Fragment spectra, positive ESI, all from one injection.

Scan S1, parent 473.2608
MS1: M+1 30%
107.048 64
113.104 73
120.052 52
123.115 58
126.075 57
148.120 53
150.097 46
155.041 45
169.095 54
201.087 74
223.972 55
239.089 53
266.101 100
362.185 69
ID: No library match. Formula: undetermined. Low-mass fragments fit 169.095 C8H13N2O2+, 123.115 C9H15+, 107.048 C7H7O+. Elutes at 1369 s. Collision energy 35.4.

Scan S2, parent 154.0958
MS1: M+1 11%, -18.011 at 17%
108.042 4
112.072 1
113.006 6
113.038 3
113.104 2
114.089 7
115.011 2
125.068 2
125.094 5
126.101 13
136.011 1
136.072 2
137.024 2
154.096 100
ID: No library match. Formula: undetermined. Neutral losses: CO to 126.101. Low-mass fragments fit 126.101 C6H12N3+, 125.094 C8H13O+. Elutes at 1379 s. Collision energy 10.

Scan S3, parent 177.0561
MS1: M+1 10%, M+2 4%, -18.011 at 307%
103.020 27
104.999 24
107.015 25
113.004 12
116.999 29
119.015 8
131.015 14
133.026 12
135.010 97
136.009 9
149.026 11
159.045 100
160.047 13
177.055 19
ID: Probably not a sample metabolite as such: aluminium adduct ion, AlC5H12NO4+. Elutes at 1338 s. Collision energy 11.7.

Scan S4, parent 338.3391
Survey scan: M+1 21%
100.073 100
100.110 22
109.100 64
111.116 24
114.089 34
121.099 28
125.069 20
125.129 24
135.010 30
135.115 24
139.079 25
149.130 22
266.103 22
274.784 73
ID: Ion formula C22H44NO+; adduct and structure open. A better scan would help confirm this. Much of the strong signal is not assigned to this ion. Elutes at 1333 s. Collision energy 24.6.

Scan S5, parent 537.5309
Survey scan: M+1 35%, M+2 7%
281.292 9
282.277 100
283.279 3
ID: [M+H]+ of C34H68N2O2; a weak lead is N-[2-(hexadecanoylamino)ethyl]hexadecanamide, CCCCCCCCCCCCCCCC(=O)NCCNC(=O)CCCCCCCCCCCCCCC or something close to it. Likely class: Fatty Acyls. Elutes at 1339 s. Collision energy 41.
Chance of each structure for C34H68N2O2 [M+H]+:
- N-[2-(hexadecanoylamino)ethyl]hexadecanamide, CCCCCCCCCCCCCCCC(=O)NCCNC(=O)CCCCCCCCCCCCCCC, p=67%
- something else, p=33%
Assigned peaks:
- 281.292 = C18H37N2+
- 282.277 = C18H36NO+

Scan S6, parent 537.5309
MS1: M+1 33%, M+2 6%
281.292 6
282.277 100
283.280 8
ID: [M+H]+ of C34H68N2O2; a weak lead is N-[2-(hexadecanoylamino)ethyl]hexadecanamide, CCCCCCCCCCCCCCCC(=O)NCCNC(=O)CCCCCCCCCCCCCCC or something close to it. Elutes at 1373 s. Collision energy 41.
Chance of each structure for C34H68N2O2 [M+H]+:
- N-[2-(hexadecanoylamino)ethyl]hexadecanamide, CCCCCCCCCCCCCCCC(=O)NCCNC(=O)CCCCCCCCCCCCCCC, p=67%
- something else, p=33%
Assigned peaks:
- 281.292 = C18H37N2+
- 282.277 = C18H36NO+

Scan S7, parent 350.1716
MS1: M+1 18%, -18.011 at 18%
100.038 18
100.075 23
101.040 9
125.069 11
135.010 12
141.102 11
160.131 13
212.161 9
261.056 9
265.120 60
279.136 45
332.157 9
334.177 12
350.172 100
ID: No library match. Formula: undetermined. Low-mass fragments fit 100.038 C4H6NO2+. Elutes at 1324 s. Collision energy 26.

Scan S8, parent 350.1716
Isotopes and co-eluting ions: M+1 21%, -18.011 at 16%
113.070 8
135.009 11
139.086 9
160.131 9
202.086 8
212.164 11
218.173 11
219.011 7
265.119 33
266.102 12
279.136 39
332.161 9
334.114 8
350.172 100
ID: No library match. Formula: undetermined. Neutral losses: H2O to 332.161. Low-mass fragments fit 160.131 C8H18NO2+, 113.070 C5H9N2O+. Elutes at 1359 s. Collision energy 26.

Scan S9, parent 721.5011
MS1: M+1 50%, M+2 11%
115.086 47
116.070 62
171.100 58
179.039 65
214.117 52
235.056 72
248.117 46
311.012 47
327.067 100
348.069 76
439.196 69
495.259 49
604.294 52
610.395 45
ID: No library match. Formula: undetermined. Low-mass fragments fit 171.100 C9H15O3+, 115.086 C5H11N2O+. Elutes at 1350 s. Collision energy 55.

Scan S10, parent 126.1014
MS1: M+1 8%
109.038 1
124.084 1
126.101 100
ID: Best ion formula, uncertain: C6H12N3+. A better scan would help confirm this. Elutes at 1374 s. Collision energy 8.

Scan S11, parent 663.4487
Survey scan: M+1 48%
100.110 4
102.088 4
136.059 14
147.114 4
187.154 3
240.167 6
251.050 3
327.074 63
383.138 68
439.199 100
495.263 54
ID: Ion formula C42H64O4P+; adduct and structure open. A better scan would help confirm this. Elutes at 1337 s. Collision energy 51.
Assigned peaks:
- 327.074 = C18H16O4P+
- 439.199 = C26H32O4P+

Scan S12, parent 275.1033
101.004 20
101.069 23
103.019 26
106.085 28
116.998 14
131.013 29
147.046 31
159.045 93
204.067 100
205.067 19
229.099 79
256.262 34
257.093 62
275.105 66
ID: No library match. Formula: undetermined. Neutral losses: H2O to 257.093. Low-mass fragments fit 106.085 C4H12NO2+. Elutes at 1351 s. Collision energy 20.

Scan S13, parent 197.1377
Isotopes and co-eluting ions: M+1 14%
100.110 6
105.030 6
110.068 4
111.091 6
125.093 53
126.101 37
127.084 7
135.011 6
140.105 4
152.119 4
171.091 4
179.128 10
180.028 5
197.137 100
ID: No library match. Formula candidates: C9H17N4O+, score 0.34. Neutral losses: H2O to 179.128. Low-mass fragments fit 126.101 C6H12N3+, 111.091 C6H11N2+. Elutes at 1323 s. Collision energy 13.

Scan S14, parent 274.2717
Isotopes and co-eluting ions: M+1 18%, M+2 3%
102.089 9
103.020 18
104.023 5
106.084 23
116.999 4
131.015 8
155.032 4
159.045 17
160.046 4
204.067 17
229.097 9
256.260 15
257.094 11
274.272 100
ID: Ion C16H36NO2+, likely [M+H]+ of C16H35NO2; structure open. Elutes at 1379 s. Collision energy 19.

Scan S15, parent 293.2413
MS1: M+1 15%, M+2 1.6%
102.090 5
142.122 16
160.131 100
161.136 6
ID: Tentatively Edetol, CC(O)CN(CCN(CC(C)O)CC(C)O)CC(C)O (C14H32N2O4, [M+H]+). This spectrum alone may not be enough to confirm it. Elutes at 1372 s. Collision energy 21.
Chance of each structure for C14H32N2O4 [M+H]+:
- Edetol, CC(O)CN(CCN(CC(C)O)CC(C)O)CC(C)O, p=62%
- something else, p=38%
Assigned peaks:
- 102.090 = C5H12NO+
- 142.122 = C8H16NO+
- 160.131 = C8H18NO2+

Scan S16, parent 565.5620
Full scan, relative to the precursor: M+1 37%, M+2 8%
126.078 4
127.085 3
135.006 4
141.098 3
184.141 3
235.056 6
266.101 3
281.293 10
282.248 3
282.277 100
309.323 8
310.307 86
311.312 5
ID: Ion formula C36H73N2O2+; adduct and structure open. Elutes at 1368 s. Collision energy 43.

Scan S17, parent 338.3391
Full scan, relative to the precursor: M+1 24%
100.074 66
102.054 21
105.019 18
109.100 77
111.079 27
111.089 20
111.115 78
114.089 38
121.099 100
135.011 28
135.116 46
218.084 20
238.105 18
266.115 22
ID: Best ion formula, uncertain: C22H44NO+. Elutes at 1368 s. Collision energy 24.6.

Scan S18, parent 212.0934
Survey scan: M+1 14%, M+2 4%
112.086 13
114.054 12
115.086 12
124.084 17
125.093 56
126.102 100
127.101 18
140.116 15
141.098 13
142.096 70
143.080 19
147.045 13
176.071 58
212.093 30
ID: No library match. Formula: undetermined. Neutral losses: 2 H2O to 176.071. Low-mass fragments fit 126.102 C6H12N3+. Elutes at 1327 s. Collision energy 14.5.

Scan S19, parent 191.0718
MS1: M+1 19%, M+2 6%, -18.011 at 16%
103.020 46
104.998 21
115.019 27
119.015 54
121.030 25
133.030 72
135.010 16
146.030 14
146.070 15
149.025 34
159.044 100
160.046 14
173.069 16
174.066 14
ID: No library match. Formula: undetermined. Neutral losses: CH4O to 159.044, C3H6 to 149.025, C4H8 to 135.010. Elutes at 1361 s. Collision energy 13.

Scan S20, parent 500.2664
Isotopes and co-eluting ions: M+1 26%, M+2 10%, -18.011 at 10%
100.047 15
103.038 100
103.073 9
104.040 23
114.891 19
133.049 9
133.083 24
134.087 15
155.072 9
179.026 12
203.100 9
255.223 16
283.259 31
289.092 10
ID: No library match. Formula: undetermined. Low-mass fragments fit 133.049 C6H5N4+, 103.038 C4H7O3+. Elutes at 1360 s. Collision energy 38.

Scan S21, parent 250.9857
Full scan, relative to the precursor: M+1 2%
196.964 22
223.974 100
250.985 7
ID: Reads as inorganic or metal-containing ion. A better scan would help confirm this. Elutes at 1347 s. Collision energy 18.

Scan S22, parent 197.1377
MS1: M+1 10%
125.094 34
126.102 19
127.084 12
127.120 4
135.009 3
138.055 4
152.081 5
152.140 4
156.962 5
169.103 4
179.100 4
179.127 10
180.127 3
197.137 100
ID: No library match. Formula: undetermined. Neutral losses: H2O to 179.127, C2H7N to 152.081. Elutes at 1352 s. Collision energy 13.

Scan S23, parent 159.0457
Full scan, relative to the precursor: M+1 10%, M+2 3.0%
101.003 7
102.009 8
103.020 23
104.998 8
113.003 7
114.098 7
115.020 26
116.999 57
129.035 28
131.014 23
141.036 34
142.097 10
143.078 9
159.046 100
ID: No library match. Formula: undetermined. Neutral losses: H2O to 141.036, C2H4 to 131.014, CH2O to 129.035, C3H6 to 116.999. Elutes at 1329 s. Collision energy 10.

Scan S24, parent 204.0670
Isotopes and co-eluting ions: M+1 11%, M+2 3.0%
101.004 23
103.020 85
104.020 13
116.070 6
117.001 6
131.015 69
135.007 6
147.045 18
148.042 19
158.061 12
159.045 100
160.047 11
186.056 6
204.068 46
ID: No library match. Formula candidates: C8H14NO3S+, score 0.92. Under C8H14NO3S+: peaks explained: 186.056 C8H12NO2S+, 159.045 C7H11O2S+, 158.061 C7H12NOS+, 148.042 C5H10NO2S+, 147.045 C6H11O2S+, 131.015 C5H7O2S+, 103.020 C4H7OS+, 101.004 C4H5OS+. Neutral losses: CH3NO to 159.045, CH2O2 to 158.061. Elutes at 1352 s. Collision energy 14.

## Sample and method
Source: Homo sapiens
Instrument: Agilent 6550 QTOF
Material: follicular fluid
Method: HILIC positive mode
Sample metadata: sample source: Follicular fluid; fertility status: Control
Study: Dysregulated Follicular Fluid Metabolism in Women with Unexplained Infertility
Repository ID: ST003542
